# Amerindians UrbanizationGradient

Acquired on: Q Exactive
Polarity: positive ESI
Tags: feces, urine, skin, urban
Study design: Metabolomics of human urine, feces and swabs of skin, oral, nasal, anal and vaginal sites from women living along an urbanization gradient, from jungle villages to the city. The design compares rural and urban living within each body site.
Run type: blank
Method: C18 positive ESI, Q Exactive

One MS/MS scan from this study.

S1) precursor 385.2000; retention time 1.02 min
(55.055, 29) [C4H7+]; (70.066, 117) [C4H8N+]; (72.081, 104) [C4H10N+]
(83.049, 22) [C5H7O+]; (84.081, 182) [C5H10N+]; (86.097, 75) [C5H12N+]
(101.060, 39) [C5H9O2+]; (110.071, 50); (111.044, 40) [C6H7O2+]
(113.071, 21) [C5H9N2O+]; (116.071, 68) [C5H10NO2+]; (120.081, 32) [C8H10N+]
(127.039, 22) [C6H7O3+]; (130.086, 53) [C6H12NO2+]; (134.096, 23) [C9H12N+]
(156.077, 36); (187.181, 103) [C10H23N2O+ (C8H6O6 lost)]; (197.129, 32) [C10H17N2O2+ (C8H12O5 lost)]
(213.123, 22) [C10H17N2O3+ (C8H12O4 lost)]; (219.114, 30) [C12H15N2O2+ (C6H14O5 lost)]; (223.108, 86) [C11H15N2O3+ (C7H14O4 lost)]
(239.150, 34) [C10H23O6+ (C8H6N2O lost)]; (285.145, 43) [C13H21N2O5+ (C5H8O2 lost)]; (286.187, 186)
(307.166, 25) [C16H23N2O4+ (C2H6O3 lost)]; (324.168, 34) [C16H24N2O5+•]; (367.186, 34) [C18H27N2O6+ (H2O lost)]
(385.197, 999) [precursor]
Best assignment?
Best ion formula, uncertain: C18H29N2O7+.
